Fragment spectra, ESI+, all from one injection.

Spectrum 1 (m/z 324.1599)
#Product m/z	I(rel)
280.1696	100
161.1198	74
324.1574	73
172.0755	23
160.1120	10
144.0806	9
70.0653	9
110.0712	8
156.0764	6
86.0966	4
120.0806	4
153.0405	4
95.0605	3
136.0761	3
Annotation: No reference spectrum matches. Candidate ion formulas, none certain: C20H22NO3+ (78% of fragment height). If right, neutral C20H21NO3, [M+H]+. Under C20H22NO3+: peaks explained: 280.1696 C19H22NO+, 172.0755 C11H10NO+, 160.1120 C11H14N+, 144.0806 C10H10N+, 120.0806 C8H10N+, 86.0966 C5H12N+, 70.0653 C4H8N+. Neutral losses: CO2 to 280.1696. Observed at 3.0 min.

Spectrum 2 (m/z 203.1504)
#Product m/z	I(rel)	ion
203.1505	100	C8H19N4O2+ (precursor)
70.0654	58	C4H8N+ loss of C4H11N3O2
116.0706	48	C5H10NO2+ loss of C3H9N3
88.0870	39	C3H10N3+ loss of C5H9NO2
158.1289	26	C7H16N3O+ loss of CH3NO
158.0925	11	C6H12N3O2+ loss of C2H7N
71.0606	10	C3H7N2+ loss of C5H12N2O2
175.1199	7	C6H15N4O2+ loss of C2H4
160.0761	6
115.0866	6	C5H11N2O+ loss of C3H8N2O
144.0656	5
72.0810	4	C4H10N+ loss of C4H9N3O2
172.1080	4	C7H14N3O2+ loss of CH5N
86.0965	4	C5H12N+ loss of C3H7N3O2
Annotation: Tentatively Symmetric dimethylarginine, CN=C(NC)NCCCC(N)C(=O)O (C8H18N4O2, [M+H]+). (p = 0.52). Observed at 3.0 min.
Ranked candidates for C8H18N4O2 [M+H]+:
0.52 Symmetric dimethylarginine, CN=C(NC)NCCCC(N)C(=O)O
0.12 N,N-dimethylarginine, [H]N=C(NCCCC(N)C(=O)O)N(C)C
0.36 not listed

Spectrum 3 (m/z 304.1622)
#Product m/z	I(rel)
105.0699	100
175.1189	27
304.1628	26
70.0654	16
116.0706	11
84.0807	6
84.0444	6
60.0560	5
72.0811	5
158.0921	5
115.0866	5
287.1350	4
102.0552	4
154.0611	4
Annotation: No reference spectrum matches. Formula: undetermined. Neutral losses: C5H7NO3 to 175.1189. Low-mass fragments fit 116.0706 C5H10NO2+, 105.0699 C8H9+, 84.0807 C5H10N+, 84.0444 C4H6NO+, 72.0811 C4H10N+, 70.0654 C4H8N+. Observed at 3.1 min.

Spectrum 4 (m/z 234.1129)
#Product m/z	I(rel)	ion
84.0809	100	C5H10N+ loss of C8H6O3
216.1018	85	C13H14NO2+ loss of H2O
129.1021	76
130.0862	46	C6H12NO2+ loss of C7H4O
147.1127	39
70.0654	37	C4H8N+ loss of C9H8O3
234.1121	20	C13H16NO3+ (precursor)
86.0966	20	C5H12N+ loss of C8H4O3
60.0448	17	C2H6NO+ loss of C11H10O2
110.0713	15
187.1187	14
188.1068	14	C12H14NO+ loss of CH2O2
216.1344	11
156.0769	11
Annotation: Ion formula probably C13H16NO3+. (p = 0.56). Observed at 3.1 min.

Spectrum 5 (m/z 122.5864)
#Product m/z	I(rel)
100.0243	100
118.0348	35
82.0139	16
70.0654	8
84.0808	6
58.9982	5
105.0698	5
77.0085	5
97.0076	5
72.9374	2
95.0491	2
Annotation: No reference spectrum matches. Formula: undetermined. Observed at 3.1 min.

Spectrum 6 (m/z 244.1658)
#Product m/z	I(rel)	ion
70.0654	100	C4H8N+ loss of C7H14N2O3
84.0809	76	C5H10N+ loss of C6H12N2O3
244.1655	38	C11H22N3O3+ (precursor)
147.1127	31	C6H15N2O2+ loss of C5H7NO
129.1021	29	C6H13N2O+ loss of C5H9NO2
130.0862	19	C6H12NO2+ loss of C5H10N2O
101.1073	13	C5H13N2+ loss of C6H9NO3
226.1550	13	C11H20N3O2+ loss of H2O
220.9815	9
116.0706	7	C5H10NO2+ loss of C6H12N2O
198.1277	6
209.1284	5	C11H17N2O2+ loss of H2O + NH3
227.1382	5	C11H19N2O3+ loss of NH3
117.0697	4
Annotation: Tentatively Lysylproline, NCCCCC(N)C(=O)N1CCCC1C(=O)O or a related isomer (C11H21N3O3, [M+H]+). (p = 0.54). Observed at 3.1 min.
Ranked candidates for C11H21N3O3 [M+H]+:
0.54 Lysylproline, NCCCCC(N)C(=O)N1CCCC1C(=O)O
0.46 not listed

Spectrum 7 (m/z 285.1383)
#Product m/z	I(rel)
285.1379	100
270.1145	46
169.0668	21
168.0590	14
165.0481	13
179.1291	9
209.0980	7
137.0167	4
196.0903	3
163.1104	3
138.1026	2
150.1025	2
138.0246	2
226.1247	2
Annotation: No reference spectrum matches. Candidate ion formulas, none certain: C12H21N4O2S+ (100% of fragment height). Low-mass fragments fit 138.1026 C7H12N3+. Observed at 3.1 min.

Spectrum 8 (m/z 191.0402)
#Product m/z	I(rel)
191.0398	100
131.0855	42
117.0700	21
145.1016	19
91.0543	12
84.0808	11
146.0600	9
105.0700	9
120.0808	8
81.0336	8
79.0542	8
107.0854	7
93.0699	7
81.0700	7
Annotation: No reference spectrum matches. Formula: undetermined. Low-mass fragments fit 117.0700 C9H9+. Observed at 3.3 min.

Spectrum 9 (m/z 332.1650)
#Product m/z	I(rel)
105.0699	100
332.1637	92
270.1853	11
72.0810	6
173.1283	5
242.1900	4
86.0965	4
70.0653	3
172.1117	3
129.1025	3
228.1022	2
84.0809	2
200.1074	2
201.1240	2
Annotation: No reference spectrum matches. Candidate ion formulas, none certain: C22H22NO2+ (69% of fragment height). If right, neutral C22H21NO2, [M+H]+. Under C22H22NO2+: main product ions: 105.0699 C8H9+, 72.0810 C4H10N+. Observed at 3.3 min.

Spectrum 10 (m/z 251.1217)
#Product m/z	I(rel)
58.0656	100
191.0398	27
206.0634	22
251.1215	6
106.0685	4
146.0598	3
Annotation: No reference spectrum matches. Candidate ion formulas, none certain: C13H19N2OS+ (100% of fragment height). If right, neutral C13H18N2OS, [M+H]+. Under C13H19N2OS+: assigned ions: 206.0634 C11H12NOS+, 106.0685 C4H12NS+, 58.0656 C3H8N+. Neutral losses: C2H7N to 206.0634. Observed at 3.3 min.

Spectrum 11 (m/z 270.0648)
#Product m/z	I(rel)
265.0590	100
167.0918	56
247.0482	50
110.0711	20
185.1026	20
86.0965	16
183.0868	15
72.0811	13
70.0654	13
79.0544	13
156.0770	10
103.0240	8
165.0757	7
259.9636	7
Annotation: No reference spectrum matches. Formula: undetermined. Low-mass fragments fit 167.0918 C6H15O5+, 165.0757 C6H13O5+, 156.0770 C6H10N3O2+, 110.0711 C5H8N3+, 86.0965 C5H12N+, 79.0544 C6H7+, 72.0811 C4H10N+, 70.0654 C4H8N+. Observed at 3.3 min.

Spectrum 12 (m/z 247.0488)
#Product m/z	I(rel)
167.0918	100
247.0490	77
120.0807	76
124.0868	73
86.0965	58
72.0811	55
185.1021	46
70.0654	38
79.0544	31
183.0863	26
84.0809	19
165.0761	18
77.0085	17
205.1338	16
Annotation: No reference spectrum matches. Formula: undetermined. Neutral losses: SO3 to 167.0918. Low-mass fragments fit 167.0918 C6H15O5+, 165.0761 C6H13O5+, 124.0868 C6H10N3+, 84.0809 C5H10N+, 79.0544 C6H7+, 72.0811 C4H10N+, 70.0654 C4H8N+. Observed at 3.3 min.

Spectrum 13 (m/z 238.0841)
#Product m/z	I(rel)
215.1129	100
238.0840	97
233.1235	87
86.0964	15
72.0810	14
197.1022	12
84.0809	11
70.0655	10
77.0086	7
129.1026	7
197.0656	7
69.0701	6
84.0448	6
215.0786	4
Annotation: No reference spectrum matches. Formula: undetermined. Low-mass fragments fit 129.1026 C6H13N2O+, 86.0964 C5H12N+, 84.0809 C5H10N+, 84.0448 C4H6NO+, 72.0810 C4H10N+, 70.0655 C4H8N+, 69.0701 C5H9+. Observed at 3.3 min.

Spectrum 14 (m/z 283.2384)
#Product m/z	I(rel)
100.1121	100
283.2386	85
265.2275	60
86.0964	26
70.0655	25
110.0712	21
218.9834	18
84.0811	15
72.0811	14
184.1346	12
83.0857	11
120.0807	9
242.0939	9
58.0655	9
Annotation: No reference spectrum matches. Candidate ion formulas, none certain: C16H31N2O2+ (74% of fragment height). Under C16H31N2O2+: assigned ions: 265.2275 C16H29N2O+, 120.0807 C8H10N+, 100.1121 C6H14N+, 86.0964 C5H12N+, 84.0811 C5H10N+, 83.0857 C6H11+, 72.0811 C4H10N+, 70.0655 C4H8N+, 58.0655 C3H8N+. Neutral losses: H2O to 265.2275. Observed at 3.4 min.

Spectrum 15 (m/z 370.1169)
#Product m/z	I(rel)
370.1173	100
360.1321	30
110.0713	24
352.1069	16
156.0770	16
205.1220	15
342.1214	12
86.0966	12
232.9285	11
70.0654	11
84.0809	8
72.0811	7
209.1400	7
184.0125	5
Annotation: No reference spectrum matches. Formula: undetermined. Neutral losses: H2O to 352.1069, CO to 342.1214. Low-mass fragments fit 156.0770 C6H10N3O2+, 110.0713 C5H8N3+, 86.0966 C5H12N+, 84.0809 C5H10N+, 72.0811 C4H10N+, 70.0654 C4H8N+. Observed at 3.5 min.

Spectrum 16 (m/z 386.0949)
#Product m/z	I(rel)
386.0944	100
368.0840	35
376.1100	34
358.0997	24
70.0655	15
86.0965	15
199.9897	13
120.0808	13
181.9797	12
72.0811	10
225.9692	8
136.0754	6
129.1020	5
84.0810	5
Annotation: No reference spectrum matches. Formula: undetermined. Neutral losses: H2O to 368.0840, CO to 358.0997. Low-mass fragments fit 136.0754 C8H10NO+, 129.1020 C6H13N2O+, 120.0808 C8H10N+, 86.0965 C5H12N+, 84.0810 C5H10N+, 72.0811 C4H10N+, 70.0655 C4H8N+. Observed at 3.5 min.

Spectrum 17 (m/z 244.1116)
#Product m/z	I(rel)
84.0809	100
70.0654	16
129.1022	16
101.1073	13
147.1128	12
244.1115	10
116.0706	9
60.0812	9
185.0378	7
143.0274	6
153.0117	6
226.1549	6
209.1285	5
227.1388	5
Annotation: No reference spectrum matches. Candidate ion formulas, none certain: C10H18N3O2S+ (77% of fragment height); C18H14N+ (34% of fragment height). Under C10H18N3O2S+: peaks explained: 185.0378 C7H9N2O2S+, 147.1128 C6H15N2O2+, 143.0274 C5H7N2OS+, 129.1022 C6H13N2O+, 116.0706 C5H10NO2+, 101.1073 C5H13N2+, 84.0809 C5H10N+, 70.0654 C4H8N+, 60.0812 C3H10N+. Observed at 3.5 min.

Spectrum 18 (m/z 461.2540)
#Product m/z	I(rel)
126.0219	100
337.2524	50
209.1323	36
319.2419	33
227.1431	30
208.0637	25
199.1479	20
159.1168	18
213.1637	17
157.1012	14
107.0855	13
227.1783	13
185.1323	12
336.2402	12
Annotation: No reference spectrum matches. Formula: undetermined. Low-mass fragments fit 159.1168 C12H15+, 157.1012 C12H13+, 107.0855 C8H11+. Observed at 3.6 min.

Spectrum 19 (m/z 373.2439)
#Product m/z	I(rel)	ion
86.0965	100	C5H12N+
242.1498	17	C11H20N3O3+ loss of C6H13NO2
157.1335	15	C8H17N2O+
147.1127	15	C6H15N2O2+
132.1018	13	C6H14NO2+
131.1177	11	C6H15N2O+
130.0861	9	C6H12NO2+
197.1284	9	C10H17N2O2+ loss of C7H16N2O3
196.1442	8	C10H18N3O+ loss of C7H15NO4
199.1804	8	C11H23N2O+ loss of C6H10N2O4
129.1022	7	C6H13N2O+
84.0809	7	C5H10N+
70.0654	5	C4H8N+
143.1177	5	C7H15N2O+
Annotation: Tentatively Gln-Leu-Ile, CCC(C)C(NC(=O)C(CC(C)C)NC(=O)C(N)CCC(N)=O)C(=O)O or a related isomer (C17H32N4O5, [M+H]+). (p = 0.51). Observed at 3.7 min.

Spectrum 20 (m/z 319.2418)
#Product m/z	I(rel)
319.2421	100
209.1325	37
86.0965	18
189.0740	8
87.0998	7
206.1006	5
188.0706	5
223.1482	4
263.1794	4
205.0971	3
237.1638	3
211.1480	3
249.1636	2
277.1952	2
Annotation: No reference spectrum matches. Formula: undetermined. Neutral losses: C4H8 to 263.1794. Low-mass fragments fit 86.0965 C5H12N+. Observed at 3.7 min.

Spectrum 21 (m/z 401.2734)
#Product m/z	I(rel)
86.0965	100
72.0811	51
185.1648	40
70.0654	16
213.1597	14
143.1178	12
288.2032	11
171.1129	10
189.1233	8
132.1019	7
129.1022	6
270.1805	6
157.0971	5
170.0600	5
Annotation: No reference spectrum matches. Formula: undetermined. Low-mass fragments fit 171.1129 C8H15N2O2+, 157.0971 C7H13N2O2+, 143.1178 C7H15N2O+, 132.1019 C6H14NO2+, 129.1022 C6H13N2O+, 86.0965 C5H12N+, 72.0811 C4H10N+, 70.0654 C4H8N+. Observed at 3.7 min.

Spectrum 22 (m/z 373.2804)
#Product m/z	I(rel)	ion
129.1022	100	C6H13N2O+
84.0809	47	C5H10N+
86.0965	39	C5H12N+
373.2804	19	C18H37N4O4+ (precursor)
70.0655	12	C4H8N+
242.1858	11	C12H24N3O2+ loss of C6H13NO2
72.0810	10	C4H10N+
355.2647	10
147.1125	10	C6H15N2O2+
109.0647	9	C7H9O+
81.0701	9	C6H9+
260.1966	8	C12H26N3O3+ loss of C6H11NO
107.0489	7	C7H7O+
105.0700	7	C8H9+
Annotation: Tentatively Lys-Ile-Leu, CCC(C)C(NC(=O)C(N)CCCCN)C(=O)NC(CC(C)C)C(=O)O or a related isomer (C18H36N4O4, [M+H]+). (p = 0.52). Observed at 3.7 min.

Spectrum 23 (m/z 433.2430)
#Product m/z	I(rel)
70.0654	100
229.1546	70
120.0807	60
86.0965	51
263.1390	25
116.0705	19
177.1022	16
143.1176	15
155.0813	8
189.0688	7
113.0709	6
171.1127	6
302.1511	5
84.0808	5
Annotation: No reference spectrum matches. Formula: undetermined. Low-mass fragments fit 171.1127 C8H15N2O2+, 155.0813 C7H11N2O2+, 143.1176 C7H15N2O+, 120.0807 C8H10N+, 116.0705 C5H10NO2+, 113.0709 C5H9N2O+, 86.0965 C5H12N+, 70.0654 C4H8N+. Observed at 3.8 min.

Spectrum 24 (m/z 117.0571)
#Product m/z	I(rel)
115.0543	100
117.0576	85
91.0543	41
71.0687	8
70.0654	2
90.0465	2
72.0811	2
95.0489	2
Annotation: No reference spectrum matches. Formula: undetermined. Observed at 3.8 min.

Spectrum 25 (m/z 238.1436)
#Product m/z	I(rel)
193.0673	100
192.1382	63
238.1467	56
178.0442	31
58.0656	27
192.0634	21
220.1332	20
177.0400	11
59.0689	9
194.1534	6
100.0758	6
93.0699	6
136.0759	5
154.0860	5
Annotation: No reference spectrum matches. Formula: undetermined. Neutral losses: H2O to 220.1332, CH2O2 to 192.1382. Low-mass fragments fit 100.0758 C5H10NO+, 93.0699 C7H9+, 58.0656 C3H8N+. Observed at 3.8 min.

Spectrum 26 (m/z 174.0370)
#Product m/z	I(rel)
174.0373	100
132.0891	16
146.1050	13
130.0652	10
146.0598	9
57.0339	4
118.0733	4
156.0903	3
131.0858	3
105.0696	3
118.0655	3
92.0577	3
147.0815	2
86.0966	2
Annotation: Ion formula probably C10H8NS+. Another ion of the same compound would help confirm this. Observed at 3.8 min.

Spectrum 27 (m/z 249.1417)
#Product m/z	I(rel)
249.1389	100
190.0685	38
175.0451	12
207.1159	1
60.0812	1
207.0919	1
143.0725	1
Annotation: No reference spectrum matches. Candidate ion formulas, none certain: C14H21N2S+ (65% of fragment height). If right, neutral C14H20N2S, [M+H]+. Neutral losses: C3H9N to 190.0685. Observed at 3.9 min.

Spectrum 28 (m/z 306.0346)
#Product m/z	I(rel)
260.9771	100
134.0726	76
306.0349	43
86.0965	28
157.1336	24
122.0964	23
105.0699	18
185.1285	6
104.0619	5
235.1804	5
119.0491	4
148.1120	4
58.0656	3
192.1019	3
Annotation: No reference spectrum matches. Candidate ion formulas, none certain: C15H13ClNO2S+ (76% of fragment height); C8H14NNaO8P+ (74% of fragment height). If right, neutral C15H12ClNO2S, [M+H]+. Under C15H13ClNO2S+: peaks explained: 260.9771 C13H6ClO2S+, 105.0699 C8H9+. Neutral losses: C2H7N to 260.9771. Observed at 3.9 min.

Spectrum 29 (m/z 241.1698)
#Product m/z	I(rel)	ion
241.1688	100	C16H21N2+ (precursor)
105.0698	20	C8H9+ loss of C8H12N2
181.1010	9	C14H13+ loss of C2H8N2
223.1483	8
185.1322	6	C14H17+ loss of C2H4N2
199.1116	4
171.1166	4	C13H15+ loss of C3H6N2
157.1015	4	C12H13+ loss of C4H8N2
213.1644	4
197.1319	4	C15H17+ loss of CH4N2
143.0851	4	C11H11+ loss of C5H10N2
195.1168	4	C15H15+ loss of CH6N2
199.1480	4	C15H19+ loss of CH2N2
131.0854	3	C10H11+ loss of C6H10N2
Annotation: Ion formula probably C16H21N2+. (p = 0.50). Observed at 4.0 min.

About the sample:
Source given for the study: environmental samples
Mass spectrometer: Q Exactive
Study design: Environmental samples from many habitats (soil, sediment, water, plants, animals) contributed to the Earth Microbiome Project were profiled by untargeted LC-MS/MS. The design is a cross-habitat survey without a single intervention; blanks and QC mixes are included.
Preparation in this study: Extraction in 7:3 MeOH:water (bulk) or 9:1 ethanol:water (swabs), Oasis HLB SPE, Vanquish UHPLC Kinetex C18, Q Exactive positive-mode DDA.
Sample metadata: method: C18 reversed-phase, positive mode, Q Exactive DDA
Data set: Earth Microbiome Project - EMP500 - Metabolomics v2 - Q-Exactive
